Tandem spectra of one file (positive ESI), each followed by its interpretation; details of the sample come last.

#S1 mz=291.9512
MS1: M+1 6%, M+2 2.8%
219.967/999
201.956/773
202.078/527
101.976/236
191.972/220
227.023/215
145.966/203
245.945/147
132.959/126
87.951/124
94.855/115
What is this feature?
Likely inorganic or metal-containing ion. (p = 0.80). Retention 216 s. Energy setting: 25.

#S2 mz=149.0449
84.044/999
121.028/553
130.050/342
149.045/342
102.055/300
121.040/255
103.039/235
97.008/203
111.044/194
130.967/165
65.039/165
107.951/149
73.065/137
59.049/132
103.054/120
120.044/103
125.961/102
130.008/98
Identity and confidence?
Fragments with one fitting formula: 111.044 C6H7O2+, 103.039 C4H7O3+, 84.044 C4H6NO+, 73.065 C4H9O+, 59.049 C3H7O+. Often a marker: 84.044 (glutamate or glutamine fragment); isomers are possible. The spectrum may be mixed. Retention 217 s. Energy setting: 25.

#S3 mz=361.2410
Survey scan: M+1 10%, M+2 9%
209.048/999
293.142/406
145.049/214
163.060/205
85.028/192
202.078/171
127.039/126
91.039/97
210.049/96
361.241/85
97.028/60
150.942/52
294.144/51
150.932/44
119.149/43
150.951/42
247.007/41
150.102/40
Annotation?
Fragments with one fitting formula: 127.039 C6H7O3+, 97.028 C5H5O2+, 91.039 C3H7O3+, 85.028 C4H5O2+. Retention 224 s. Energy setting: 25.

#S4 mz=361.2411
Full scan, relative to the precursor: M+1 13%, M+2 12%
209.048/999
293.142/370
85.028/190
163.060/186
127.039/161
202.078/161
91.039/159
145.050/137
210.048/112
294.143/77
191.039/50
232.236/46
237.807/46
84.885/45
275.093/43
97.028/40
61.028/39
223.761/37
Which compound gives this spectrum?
Fragments with one fitting formula: 145.050 C6H9O4+, 127.039 C6H7O3+, 91.039 C3H7O3+, 85.028 C4H5O2+. Retention 233 s. Energy setting: 25.

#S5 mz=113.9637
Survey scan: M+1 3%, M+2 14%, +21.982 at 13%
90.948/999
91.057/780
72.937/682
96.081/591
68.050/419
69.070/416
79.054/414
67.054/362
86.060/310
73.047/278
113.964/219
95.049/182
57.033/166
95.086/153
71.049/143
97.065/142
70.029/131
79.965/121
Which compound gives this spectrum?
Unknown. Retention 234 s. Energy setting: 25.

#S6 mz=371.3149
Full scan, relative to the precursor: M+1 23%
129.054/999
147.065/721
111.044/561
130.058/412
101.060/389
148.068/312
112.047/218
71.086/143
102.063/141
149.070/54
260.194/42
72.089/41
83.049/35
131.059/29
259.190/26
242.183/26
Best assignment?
[M+H]+ of C22H42O4; best candidate, uncertain: Di(2-ethylhexyl) adipate, CCCCC(CC)COC(=O)CCCCC(=O)OCC(CC)CCCC. Class: Fatty Acyls. (p = 0.69). Retention 235 s. Energy setting: 25.
Peaks: 71.086 = C5H11+ | 101.060 = C5H9O2+ | 111.044 = C6H7O2+ | 129.054 = C6H9O3+ | 147.065 = C6H11O4+
Structure candidates for C22H42O4 [M+H]+, most likely first: Di(2-ethylhexyl) adipate, CCCCC(CC)COC(=O)CCCCC(=O)OCC(CC)CCCC: 0.69 | not listed: 0.31

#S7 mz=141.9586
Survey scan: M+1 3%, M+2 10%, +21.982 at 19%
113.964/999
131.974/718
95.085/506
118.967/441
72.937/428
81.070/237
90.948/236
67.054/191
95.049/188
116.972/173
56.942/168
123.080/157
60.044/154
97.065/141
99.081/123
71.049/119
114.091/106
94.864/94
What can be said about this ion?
Likely inorganic or metal-containing ion. (p = 0.80). Retention 242 s. Energy setting: 25.

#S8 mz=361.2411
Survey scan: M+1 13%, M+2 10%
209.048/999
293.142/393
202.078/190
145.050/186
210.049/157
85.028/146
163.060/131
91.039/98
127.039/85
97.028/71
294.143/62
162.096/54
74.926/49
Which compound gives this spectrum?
Fragments with one fitting formula: 145.050 C6H9O4+, 127.039 C6H7O3+, 97.028 C5H5O2+, 91.039 C3H7O3+, 85.028 C4H5O2+. Retention 244 s. Energy setting: 25.

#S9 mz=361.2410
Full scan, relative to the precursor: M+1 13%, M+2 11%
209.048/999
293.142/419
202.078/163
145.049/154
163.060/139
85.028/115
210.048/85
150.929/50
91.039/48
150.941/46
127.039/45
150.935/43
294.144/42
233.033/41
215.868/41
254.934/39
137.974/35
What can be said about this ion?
Fragments with one fitting formula: 85.028 C4H5O2+. Retention 253 s. Energy setting: 25.

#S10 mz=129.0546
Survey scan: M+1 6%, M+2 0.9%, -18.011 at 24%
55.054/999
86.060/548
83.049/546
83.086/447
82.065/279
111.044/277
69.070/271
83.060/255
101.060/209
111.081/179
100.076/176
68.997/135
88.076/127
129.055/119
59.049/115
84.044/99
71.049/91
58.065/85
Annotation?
Ion C6H9O3+, likely [M+H]+ of C6H8O3; structure open. (p = 0.83). Retention 253 s. Energy setting: 25.
Peaks: 55.054 = C4H7+ (C2H2O3 lost) | 59.049 = C3H7O+ (C3H2O2 lost) | 68.997 = C3HO2+ (C3H8O lost) | 71.049 = C4H7O+ (C2H2O2 lost) | 83.049 = C5H7O+ (CH2O2 lost) | 101.060 = C5H9O2+ (CO lost) | 111.044 = C6H7O2+ (H2O lost) | 129.055 = precursor
Structure candidates, most likely first: Sotolon, CC1=C(O)C(=O)OC1C as [M+H]+: 0.23 | adipic acid, O=C(O)CCCCC(=O)O as [M+H-H2O]+: 0.12 | Oxepane-2,7-dione, O=C1CCCCC(=O)O1 as [M+H]+: 0.06 | not listed: 0.59

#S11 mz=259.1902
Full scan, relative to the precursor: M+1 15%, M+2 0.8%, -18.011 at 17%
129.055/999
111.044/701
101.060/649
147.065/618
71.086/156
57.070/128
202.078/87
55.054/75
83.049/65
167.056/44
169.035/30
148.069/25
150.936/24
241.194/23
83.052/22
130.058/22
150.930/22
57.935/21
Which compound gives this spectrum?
Likely Mono(2-ethylhexyl) adipate, CCCCC(CC)COC(=O)CCCCC(=O)O or a close isomer (C14H26O4, [M+H]+). Class: Fatty Acyls. (p = 0.82). Retention 261 s. Energy setting: 25.
Peaks: 55.054 = C4H7+ | 57.070 = C4H9+ | 71.086 = C5H11+ (C9H16O4 lost) | 83.049 = C5H7O+ (C9H20O3 lost) | 101.060 = C5H9O2+ (C9H18O2 lost) | 111.044 = C6H7O2+ (C8H20O2 lost) | 129.055 = C6H9O3+ (C8H18O lost) | 147.065 = C6H11O4+ (C8H16 lost)
Structure candidates for C14H26O4 [M+H]+, most likely first: Mono(2-ethylhexyl) adipate, CCCCC(CC)COC(=O)CCCCC(=O)O: 0.20 | Diisobutyl adipate, CC(C)COC(=O)CCCCC(=O)OCC(C)C: 0.04 | not listed: 0.76

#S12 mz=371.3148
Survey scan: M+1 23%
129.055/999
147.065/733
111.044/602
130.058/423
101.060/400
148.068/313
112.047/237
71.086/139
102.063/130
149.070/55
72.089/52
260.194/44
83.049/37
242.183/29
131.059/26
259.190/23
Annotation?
[M+H]+ of C22H42O4; best candidate, uncertain: Di(2-ethylhexyl) adipate, CCCCC(CC)COC(=O)CCCCC(=O)OCC(CC)CCCC. (p = 0.69). Retention 262 s. Energy setting: 25.
Peaks: 71.086 = C5H11+ | 101.060 = C5H9O2+ | 111.044 = C6H7O2+ | 129.055 = C6H9O3+ | 147.065 = C6H11O4+
Structure candidates for C22H42O4 [M+H]+, most likely first: Di(2-ethylhexyl) adipate, CCCCC(CC)COC(=O)CCCCC(=O)OCC(CC)CCCC: 0.69 | not listed: 0.31

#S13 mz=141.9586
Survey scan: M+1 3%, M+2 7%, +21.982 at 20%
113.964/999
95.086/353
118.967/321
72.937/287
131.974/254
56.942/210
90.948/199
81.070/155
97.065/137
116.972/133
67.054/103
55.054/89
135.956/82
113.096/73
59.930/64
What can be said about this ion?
Likely inorganic or metal-containing ion. (p = 0.80). Retention 263 s. Energy setting: 25.

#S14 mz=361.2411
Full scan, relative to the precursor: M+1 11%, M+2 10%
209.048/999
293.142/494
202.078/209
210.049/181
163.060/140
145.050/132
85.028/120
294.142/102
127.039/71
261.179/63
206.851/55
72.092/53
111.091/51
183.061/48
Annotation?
Fragments with one fitting formula: 127.039 C6H7O3+, 85.028 C4H5O2+. Retention 263 s. Energy setting: 25.

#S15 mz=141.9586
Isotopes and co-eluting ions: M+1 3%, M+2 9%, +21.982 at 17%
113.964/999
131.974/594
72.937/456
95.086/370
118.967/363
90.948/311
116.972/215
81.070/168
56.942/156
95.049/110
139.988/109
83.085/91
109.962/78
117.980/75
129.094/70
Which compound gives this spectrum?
Likely inorganic or metal-containing ion. (p = 0.80). Retention 269 s. Energy setting: 25.

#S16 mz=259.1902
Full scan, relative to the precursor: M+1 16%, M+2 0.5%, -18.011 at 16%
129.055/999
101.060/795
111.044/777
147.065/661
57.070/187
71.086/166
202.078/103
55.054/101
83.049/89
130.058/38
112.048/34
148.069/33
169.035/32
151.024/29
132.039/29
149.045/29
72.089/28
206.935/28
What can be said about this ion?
Likely Mono(2-ethylhexyl) adipate, CCCCC(CC)COC(=O)CCCCC(=O)O or a close isomer (C14H26O4, [M+H]+). Class: Fatty Acyls. (p = 0.82). Retention 281 s. Energy setting: 25.
Peaks: 55.054 = C4H7+ | 57.070 = C4H9+ | 71.086 = C5H11+ (C9H16O4 lost) | 83.049 = C5H7O+ (C9H20O3 lost) | 101.060 = C5H9O2+ (C9H18O2 lost) | 111.044 = C6H7O2+ (C8H20O2 lost) | 129.055 = C6H9O3+ (C8H18O lost) | 147.065 = C6H11O4+ (C8H16 lost)
Structure candidates for C14H26O4 [M+H]+, most likely first: Mono(2-ethylhexyl) adipate, CCCCC(CC)COC(=O)CCCCC(=O)O: 0.20 | Diisobutyl adipate, CC(C)COC(=O)CCCCC(=O)OCC(C)C: 0.04 | not listed: 0.76

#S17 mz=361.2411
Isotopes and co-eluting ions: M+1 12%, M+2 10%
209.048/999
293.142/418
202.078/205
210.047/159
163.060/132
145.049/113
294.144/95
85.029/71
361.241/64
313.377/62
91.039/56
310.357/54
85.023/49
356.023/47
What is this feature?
Fragments with one fitting formula: 91.039 C3H7O3+, 85.029 C4H5O2+. Retention 281 s. Energy setting: 25.

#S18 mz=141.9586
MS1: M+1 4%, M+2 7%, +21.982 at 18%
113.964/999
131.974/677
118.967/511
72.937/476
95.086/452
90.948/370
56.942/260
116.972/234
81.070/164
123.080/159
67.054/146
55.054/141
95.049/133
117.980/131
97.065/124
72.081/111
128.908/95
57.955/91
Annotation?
Likely inorganic or metal-containing ion. (p = 0.80). Retention 282 s. Energy setting: 25.

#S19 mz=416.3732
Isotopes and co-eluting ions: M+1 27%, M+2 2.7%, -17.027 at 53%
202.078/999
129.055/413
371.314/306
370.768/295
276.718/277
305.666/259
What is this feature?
Ion C24H50NO4+, likely [M+NH4]+ of C24H46O4; structure open. Retention 283 s. Energy setting: 25.

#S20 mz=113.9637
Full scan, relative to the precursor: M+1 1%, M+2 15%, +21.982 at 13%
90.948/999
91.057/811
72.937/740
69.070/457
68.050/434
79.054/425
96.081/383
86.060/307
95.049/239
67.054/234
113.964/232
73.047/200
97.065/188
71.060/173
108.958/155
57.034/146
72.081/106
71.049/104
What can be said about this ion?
Unknown. Retention 283 s. Energy setting: 25.

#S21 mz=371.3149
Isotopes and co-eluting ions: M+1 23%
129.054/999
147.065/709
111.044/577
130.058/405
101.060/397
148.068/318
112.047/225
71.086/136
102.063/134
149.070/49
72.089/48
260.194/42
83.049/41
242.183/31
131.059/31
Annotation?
[M+H]+ of C22H42O4; best candidate, uncertain: Di(2-ethylhexyl) adipate, CCCCC(CC)COC(=O)CCCCC(=O)OCC(CC)CCCC. Class: Fatty Acyls. (p = 0.69). Retention 291 s. Energy setting: 25.
Peaks: 71.086 = C5H11+ | 83.049 = C5H7O+ | 101.060 = C5H9O2+ | 111.044 = C6H7O2+ | 129.054 = C6H9O3+ | 147.065 = C6H11O4+
Structure candidates for C22H42O4 [M+H]+, most likely first: Di(2-ethylhexyl) adipate, CCCCC(CC)COC(=O)CCCCC(=O)OCC(CC)CCCC: 0.69 | not listed: 0.31

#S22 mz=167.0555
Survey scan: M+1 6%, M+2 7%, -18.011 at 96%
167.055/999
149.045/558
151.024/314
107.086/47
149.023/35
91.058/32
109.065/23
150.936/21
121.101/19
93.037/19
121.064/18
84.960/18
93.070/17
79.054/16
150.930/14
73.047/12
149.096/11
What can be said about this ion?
Likely siloxane background ion. (p = 0.95). Retention 292 s. Energy setting: 25.

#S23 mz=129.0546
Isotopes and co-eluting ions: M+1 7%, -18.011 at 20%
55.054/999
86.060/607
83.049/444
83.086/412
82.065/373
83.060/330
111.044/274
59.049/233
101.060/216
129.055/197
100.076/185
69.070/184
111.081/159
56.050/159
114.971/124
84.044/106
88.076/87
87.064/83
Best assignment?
Ion C6H9O3+, likely [M+H]+ of C6H8O3; structure open. Retention 299 s. Energy setting: 25.

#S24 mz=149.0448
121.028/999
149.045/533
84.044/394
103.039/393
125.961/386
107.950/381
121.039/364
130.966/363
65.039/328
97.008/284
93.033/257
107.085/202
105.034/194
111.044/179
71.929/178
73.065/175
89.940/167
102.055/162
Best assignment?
Ion formula probably C5H9O5+. This spectrum alone may not be enough to confirm it. The spectrum may be mixed. Retention 299 s. Energy setting: 25.

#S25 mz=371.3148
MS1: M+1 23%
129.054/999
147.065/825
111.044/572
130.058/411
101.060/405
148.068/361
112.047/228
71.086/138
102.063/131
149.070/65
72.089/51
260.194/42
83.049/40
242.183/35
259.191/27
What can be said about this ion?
[M+H]+ of C22H42O4; best candidate, uncertain: Di(2-ethylhexyl) adipate, CCCCC(CC)COC(=O)CCCCC(=O)OCC(CC)CCCC. Class: Fatty Acyls. (p = 0.69). Retention 300 s. Energy setting: 25.
Peaks: 71.086 = C5H11+ | 101.060 = C5H9O2+ | 111.044 = C6H7O2+ | 129.054 = C6H9O3+ | 147.065 = C6H11O4+
Structure candidates for C22H42O4 [M+H]+, most likely first: Di(2-ethylhexyl) adipate, CCCCC(CC)COC(=O)CCCCC(=O)OCC(CC)CCCC: 0.69 | not listed: 0.31

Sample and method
Source: Homo sapiens
Mass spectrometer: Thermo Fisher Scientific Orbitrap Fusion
Study design: The study asks whether maternal vitamin D status relates to neuroactive metabolites in breast milk and in the stool of breastfed infants. Three mother-infant dyads with sufficient and three with deficient maternal serum vitamin D were compared by untargeted LC-MS/MS of milk and stool.
Extract: methanol
Clinical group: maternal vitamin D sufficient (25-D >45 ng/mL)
Material: breast milk
Run details: vitamin d status: High; sample source: Maternal Breast Milk MS Ionization
Data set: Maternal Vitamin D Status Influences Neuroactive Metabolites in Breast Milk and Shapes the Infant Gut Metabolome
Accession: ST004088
